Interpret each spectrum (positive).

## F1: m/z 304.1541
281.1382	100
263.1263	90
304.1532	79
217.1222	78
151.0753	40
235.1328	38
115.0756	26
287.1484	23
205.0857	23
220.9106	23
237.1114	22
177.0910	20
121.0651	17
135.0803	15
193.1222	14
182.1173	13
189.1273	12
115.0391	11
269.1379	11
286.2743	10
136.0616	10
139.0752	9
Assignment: Ion formula C17H22NO4+; adduct and structure open. Likely class: Benzene and substituted derivatives. A better scan would help confirm this. It comes off at 366 s.
Annotated peaks: 115.0391 = C5H7O3+ | 115.0756 = C6H11O2+ | 121.0651 = C8H9O+ | 135.0803 = C9H11O+ | 136.0616 = C4H10NO4+ | 139.0752 = C8H11O2+ | 151.0753 = C9H11O2+ | 177.0910 = C11H13O2+ | 182.1173 = C10H16NO2+ | 189.1273 = C13H17O+ | 193.1222 = C12H17O2+ | 205.0857 = C12H13O3+ loss of C5H9NO | 217.1222 = C14H17O2+ loss of C3H5NO2 | 235.1328 = C14H19O3+ loss of C3H3NO | 304.1532 = precursor

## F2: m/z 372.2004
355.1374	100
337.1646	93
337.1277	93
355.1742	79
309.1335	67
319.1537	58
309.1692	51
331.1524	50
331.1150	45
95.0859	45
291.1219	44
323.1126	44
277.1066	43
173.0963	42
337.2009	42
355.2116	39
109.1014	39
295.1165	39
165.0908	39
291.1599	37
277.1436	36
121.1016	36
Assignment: Ion formula C18H30NO7+; adduct and structure open. A better scan would help confirm this. It comes off at 381 s.
Annotated peaks: 95.0859 = C7H11+ | 109.1014 = C8H13+ | 121.1016 = C9H13+ | 165.0908 = C10H13O2+ | 173.0963 = C12H13O+ | 277.1066 = C15H17O5+ loss of C3H13NO2 | 277.1436 = C16H21O4+ loss of C2H9NO3 | 291.1599 = C17H23O4+ loss of CH7NO3 | 309.1335 = C16H21O6+ loss of C2H9NO | 309.1692 = C17H25O5+ loss of CH5NO2 | 319.1537 = C18H23O5+ loss of 2 H2O + NH3 | 337.1646 = C18H25O6+ loss of H2O + NH3

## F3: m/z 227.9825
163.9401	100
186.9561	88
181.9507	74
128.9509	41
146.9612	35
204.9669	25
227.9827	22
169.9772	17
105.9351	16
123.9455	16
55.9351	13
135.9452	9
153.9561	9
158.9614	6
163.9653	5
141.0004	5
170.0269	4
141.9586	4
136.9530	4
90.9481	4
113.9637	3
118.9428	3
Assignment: Reads as inorganic or metal-containing ion. It comes off at 395 s.

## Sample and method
Source given for the study: environmental samples
Preparation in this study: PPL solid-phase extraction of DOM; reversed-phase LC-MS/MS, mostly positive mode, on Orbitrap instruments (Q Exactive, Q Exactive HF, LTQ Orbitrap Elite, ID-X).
Material: algae extract 45% in marine DOM
Method: laboratory 8
Extract: PPL solid-phase extraction
Project: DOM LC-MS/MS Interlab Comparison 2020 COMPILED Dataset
